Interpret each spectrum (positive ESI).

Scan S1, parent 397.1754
strong (>30%): 267.1115 [C14H16N2NaO2+] 397.1750 [precursor]
medium (5-30%): 132.0813 [C9H10N+] 160.0763 [C10H10NO+] 187.1238 [C12H15N2+] 199.0612 [C9H11O5+] 199.1238 [C13H15N2+] 217.1344 [C13H17N2O+] 227.1187 [C14H15N2O+] 245.1294 [C14H17N2O2+]
weak (<5%): 130.0656 [C9H8N+] 153.0529 [C6H10NaO3+] 172.1002 182.0972 [C13H12N+] 198.0539 209.1076 [C14H13N2+] 333.1307 367.1649
Call: Likely formula C20H26N2O5 ([M+Na]+, ion C20H26N2NaO5+). Another ion of the same compound would help confirm this. Estimated probability 0.70. Elutes at 4.1 min.

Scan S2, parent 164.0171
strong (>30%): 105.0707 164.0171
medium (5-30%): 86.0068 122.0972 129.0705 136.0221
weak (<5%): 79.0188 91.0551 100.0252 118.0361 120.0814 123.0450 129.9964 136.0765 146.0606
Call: Precursor loses CO to 136.0221. Elutes at 4.1 min.

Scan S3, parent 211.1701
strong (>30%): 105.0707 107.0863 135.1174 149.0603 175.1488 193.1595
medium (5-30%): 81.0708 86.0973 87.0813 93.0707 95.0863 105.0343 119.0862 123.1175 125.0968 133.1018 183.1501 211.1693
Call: Precursor loses H2O to 193.1595, 2 H2O to 175.1488. Low-mass fragments fit 135.1174 C10H15+, 125.0968 C8H13O+, 123.1175 C9H15+, 107.0863 C8H11+, 95.0863 C7H11+, 93.0707 C7H9+, 87.0813 C5H11O+, 81.0708 C6H9+. Elutes at 4.1 min.

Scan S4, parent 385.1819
strong (>30%): 261.1080 337.1607 [C12H22N6NaO4+ (CH4O2 lost)]
medium (5-30%): 293.1341 [C10H18N6NaO3+ (C3H8O3 lost)] 323.1450 [C11H20N6NaO4+ (C2H6O2 lost)]
weak (<5%): 385.1807 [precursor]
Call: Best ion formula, uncertain: C13H26N6NaO6+. Estimated probability 0.67. Elutes at 4.1 min.
Chance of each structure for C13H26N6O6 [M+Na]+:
- 32% COCN(COC)c1nc(N(CO)CO)nc(N(COC)COC)n1
- 12% COCN(CO)c1nc(N(CO)COC)nc(N(COC)COC)n1
- 56% none of these

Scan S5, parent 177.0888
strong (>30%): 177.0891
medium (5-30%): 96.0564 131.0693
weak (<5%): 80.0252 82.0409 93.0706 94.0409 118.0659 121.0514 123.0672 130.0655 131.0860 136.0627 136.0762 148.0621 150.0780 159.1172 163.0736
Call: Precursor loses HCN to 150.0780. Low-mass fragments fit 150.0780 C6H8N5+, 136.0762 C8H10NO+, 136.0627 C5H6N5+, 130.0655 C9H8N+, 123.0672 C5H7N4+, 121.0514 C5H5N4+, 118.0659 C8H8N+, 96.0564 C4H6N3+, 93.0706 C7H9+. Often a marker: 136.0762 (tyrosine immonium); isomers are possible. Elutes at 4.1 min.

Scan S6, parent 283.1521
strong (>30%): 177.0890 [C7H9N6+]
medium (5-30%): 207.0997 [C8H11N6O+ (C3H8O2 lost)] 251.1188
weak (<5%): 253.1416 283.1499 [precursor]
Call: Best ion formula, uncertain: C11H19N6O3+. Another ion of the same compound would help confirm this. Estimated probability 0.52. Elutes at 4.1 min.

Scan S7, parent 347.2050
strong (>30%): 163.0732 239.1258
medium (5-30%): 177.0889 207.0995 [C7H15N2O5+] 209.1151 [C7H17N2O5+]
weak (<5%): 315.1783
Call: [M+H]+ of C13H26N6O5; best candidate, uncertain: COCNc1nc(N(COC)COC)nc(N(COC)COC)n1. Class: Triazines. Estimated probability 0.69. Elutes at 4.1 min.
Chance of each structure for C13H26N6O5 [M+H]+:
- 69% COCNc1nc(N(COC)COC)nc(N(COC)COC)n1
- 31% none of these

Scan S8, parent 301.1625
strong (>30%): 130.0657 131.0691 163.0732
medium (5-30%): 177.0890 195.0996 [C7H11N6O+] 207.0996 [C8H11N6O+ (C3H10O3 lost)] 225.1101 [C8H13N6O2+ (C3H8O2 lost)] 239.1259 [C9H15N6O2+ (C2H6O2 lost)] 241.0979 283.1084
weak (<5%): 86.0973 132.0813 133.0848 165.0889 170.0607 171.0641 226.0742 255.1137
Call: Likely formula C11H20N6O4 ([M+H]+, ion C11H21N6O4+). This scan alone may not settle the call. Estimated probability 0.82. Elutes at 4.2 min.
Chance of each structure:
- 15% COCNc1nc(N(CO)COC)nc(N(CO)COC)n1 as [M+H-H2O]+
- 6% COCNc1nc(NC(C)=O)nc(N(COC)COC)n1 as [M+H]+
- 5% COCN(CO)c1nc(NCO)nc(N(COC)COC)n1 as [M+H-H2O]+
- 3% COCNc1nc(N(C)COC)nc(N(C=O)COC)n1 as [M+H]+
- 71% none of these

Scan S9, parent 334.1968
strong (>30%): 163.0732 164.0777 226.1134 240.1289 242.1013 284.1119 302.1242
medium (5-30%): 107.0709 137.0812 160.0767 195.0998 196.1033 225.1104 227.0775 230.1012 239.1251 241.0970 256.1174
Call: Low-mass fragments fit 107.0709 C4H11O3+. Elutes at 4.2 min.

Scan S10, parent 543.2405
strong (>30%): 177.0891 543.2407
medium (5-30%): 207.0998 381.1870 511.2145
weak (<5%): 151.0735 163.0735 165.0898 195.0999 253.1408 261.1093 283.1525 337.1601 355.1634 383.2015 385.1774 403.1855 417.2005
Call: Precursor loses CH4O to 511.2145, C6H10O5 to 381.1870. Elutes at 4.3 min.

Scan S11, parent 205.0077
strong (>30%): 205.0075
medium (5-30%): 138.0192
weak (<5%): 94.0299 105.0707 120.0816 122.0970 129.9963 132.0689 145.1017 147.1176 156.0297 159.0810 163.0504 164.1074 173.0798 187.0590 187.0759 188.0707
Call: No annotation. Elutes at 4.3 min.

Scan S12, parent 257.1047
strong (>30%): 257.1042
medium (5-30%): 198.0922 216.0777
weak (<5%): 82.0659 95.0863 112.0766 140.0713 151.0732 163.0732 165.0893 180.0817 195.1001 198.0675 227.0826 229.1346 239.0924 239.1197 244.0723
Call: Low-mass fragments fit 140.0713 C7H10NO2+, 112.0766 C6H10NO+, 95.0863 C7H11+, 82.0659 C5H8N+. Candidate ion formulas, none certain: C13H13N4O2+, score 0.17. Elutes at 4.3 min.

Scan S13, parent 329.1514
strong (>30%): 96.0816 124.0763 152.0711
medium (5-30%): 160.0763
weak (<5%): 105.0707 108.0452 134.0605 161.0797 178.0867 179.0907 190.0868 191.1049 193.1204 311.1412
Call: Candidate ion formulas, none certain: C18H21N2O4+, score 0.70. If right, neutral C18H20N2O4, [M+H]+. Under C18H21N2O4+: fragments: 190.0868 C11H12NO2+, 160.0763 C10H10NO+, 152.0711 C8H10NO2+, 124.0763 C7H10NO+, 96.0816 C6H10N+. Elutes at 4.4 min.

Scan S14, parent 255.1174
strong (>30%): 199.0544 [C8H11N2O2S+ (C4H8 lost)] 237.1494 255.1171 [precursor]
medium (5-30%): 125.0240 125.0603 [C7H9O2+] 130.0692 [C6H12NS+] 135.1174 [C10H15+] 153.0552 153.1280 [C10H17O+] 155.0709 156.0483 [C7H10NOS+ (C5H9NO lost)] 191.1437 199.1338 201.0700 [C8H13N2O2S+ (C4H6 lost)] 227.1221 [C11H19N2OS+ (CO lost)]
weak (<5%): 125.0714 [C6H9N2O+] 163.1487 [C12H19+ (N2O2S lost)] 219.1387
Call: Ion formula C12H19N2O2S+; adduct and structure open. This scan alone may not settle the call. Estimated probability 0.96. Elutes at 4.4 min.

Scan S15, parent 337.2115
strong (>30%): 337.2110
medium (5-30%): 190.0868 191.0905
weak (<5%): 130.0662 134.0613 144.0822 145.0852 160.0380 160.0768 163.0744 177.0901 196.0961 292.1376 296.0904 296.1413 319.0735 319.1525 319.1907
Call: Low-mass fragments fit 130.0662 C9H8N+. Elutes at 4.4 min.

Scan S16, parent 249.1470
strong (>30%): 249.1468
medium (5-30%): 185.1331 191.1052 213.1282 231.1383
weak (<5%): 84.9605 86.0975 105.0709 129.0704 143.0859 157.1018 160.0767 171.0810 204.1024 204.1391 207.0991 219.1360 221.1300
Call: Precursor loses CH2O to 219.1360, C3H6 to 207.0991. Low-mass fragments fit 143.0859 C11H11+, 86.0975 C5H12N+. Elutes at 4.4 min.

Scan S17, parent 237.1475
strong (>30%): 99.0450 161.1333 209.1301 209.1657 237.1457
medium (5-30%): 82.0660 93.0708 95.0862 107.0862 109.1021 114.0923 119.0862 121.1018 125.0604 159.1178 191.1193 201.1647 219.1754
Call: Best ion formula, uncertain: C12H22NaO3+. The call may need more than this one scan. Elutes at 4.4 min.

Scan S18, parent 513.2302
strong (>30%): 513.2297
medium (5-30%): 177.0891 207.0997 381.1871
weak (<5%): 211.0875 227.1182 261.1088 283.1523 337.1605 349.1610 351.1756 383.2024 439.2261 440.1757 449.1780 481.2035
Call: Precursor loses CH4O to 481.2035, C5H8O4 to 381.1871. Elutes at 4.4 min.

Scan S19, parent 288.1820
strong (>30%): 89.0606 [C4H9O2+ from *CCOCCO] 111.0448 [C6H7O2+] 121.0655 [C8H9O+ from *CCOc1ccccc1] 165.0917 271.1549 [C14H23O5+ (NH3 lost)]
medium (5-30%): 93.0708 [C7H9+] 133.0866 [C6H13O3+ from *CCOCCOCCO] 147.0811 [C10H11O+] 160.0763 177.1134 [C8H17O4+ from *CCOCCOCCOCCO] 178.0869 209.1181 [C12H17O3+ from *CCOCCOCCOc1ccccc1] 212.0908 247.0926 253.1806 265.1035
weak (<5%): 91.0551 [C7H7+] 95.0500 [C6H7O+ from *Oc1ccccc1]
Call: Likely 2-[2-[2-(2-phenoxyethoxy)ethoxy]ethoxy]ethanol, OCCOCCOCCOCCOc1ccccc1 (C14H22O5, [M+NH4]+). Class: Phenol ethers. Estimated probability 0.72. Elutes at 4.4 min.
Chance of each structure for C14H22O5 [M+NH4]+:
- 72% 2-[2-[2-(2-phenoxyethoxy)ethoxy]ethoxy]ethanol, OCCOCCOCCOCCOc1ccccc1
- 28% none of these

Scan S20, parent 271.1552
strong (>30%): 93.0708 [C7H9+] 101.0605 [C5H9O2+] 109.1020 [C8H13+] 121.0655 [C8H9O+] 121.1018 [C9H13+] 165.0896 172.0070 225.0700 235.1702 253.1808
medium (5-30%): 81.0708 [C6H9+] 89.0606 [C4H9O2+] 95.0864 [C7H11+] 107.0863 [C8H11+] 129.0552 [C6H9O3+] 163.0734 175.1490 [C13H19+ (CH4O5 lost)] 195.1001
Call: Ion formula C14H23O5+; adduct and structure open. Class: Phenol ethers. This scan alone may not settle the call. Estimated probability 0.97. Elutes at 4.4 min.

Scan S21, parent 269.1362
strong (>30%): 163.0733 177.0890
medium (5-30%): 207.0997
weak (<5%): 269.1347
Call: No annotation. Elutes at 4.5 min.

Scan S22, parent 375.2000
strong (>30%): 163.0733 [C6H7N6+] 177.0890 [C7H9N6+] 207.0997
medium (5-30%): 239.1260 253.1417 269.1366 [C10H17N6O3+] 283.1524 [C11H19N6O3+ (C3H8O3 lost)]
Call: Likely formula C14H26N6O6 ([M+H]+, ion C14H27N6O6+). Estimated probability 0.76. Elutes at 4.5 min.
Chance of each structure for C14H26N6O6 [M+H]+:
- 12% COCN(CO)c1nc(N(COC)COC)nc(N(COC)C(C)=O)n1
- 6% COCN(C=O)c1nc(N(COC)COC)nc(N(COC)COC)n1
- 82% none of these

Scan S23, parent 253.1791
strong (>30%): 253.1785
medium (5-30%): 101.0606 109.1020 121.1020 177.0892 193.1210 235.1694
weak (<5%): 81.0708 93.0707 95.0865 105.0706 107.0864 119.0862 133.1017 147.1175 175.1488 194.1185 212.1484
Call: Precursor loses H2O to 235.1694. Low-mass fragments fit 147.1175 C11H15+, 133.1017 C10H13+, 121.1020 C9H13+, 119.0862 C9H11+, 109.1020 C8H13+, 107.0864 C8H11+, 105.0706 C8H9+, 101.0606 C5H9O2+, 95.0865 C7H11+, 93.0707 C7H9+, 81.0708 C6H9+. Elutes at 4.5 min.

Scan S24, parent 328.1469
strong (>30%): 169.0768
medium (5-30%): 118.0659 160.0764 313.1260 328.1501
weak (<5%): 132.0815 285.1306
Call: Low-mass fragments fit 118.0659 C8H8N+. Candidate ion formulas, none certain: C18H19FN3O2+, score 0.23; C21H18N3O+, score 0.12. Elutes at 4.5 min.

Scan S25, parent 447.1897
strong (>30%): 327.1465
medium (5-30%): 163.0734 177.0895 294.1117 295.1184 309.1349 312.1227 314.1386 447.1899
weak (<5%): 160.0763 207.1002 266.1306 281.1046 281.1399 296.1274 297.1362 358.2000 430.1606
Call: No annotation. Elutes at 4.5 min.

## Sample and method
The study covers: Epicoccum, Bacillus
Instrument: Q Exactive
Preparation in this study: Crude extracts of 1 L cultures grown for 1 week; analysed on a Q Exactive mass spectrometer.
Study design: Crude extracts of fungal and bacterial strains isolated from citrus trees under high citrus greening (HLB) pressure were profiled by LC-MS. All strains inhibited Liberibacter crescens in vitro. The design has no replicated comparison groups.
Time: 1 week
Material: crude extract of culture
Setting: light
Study: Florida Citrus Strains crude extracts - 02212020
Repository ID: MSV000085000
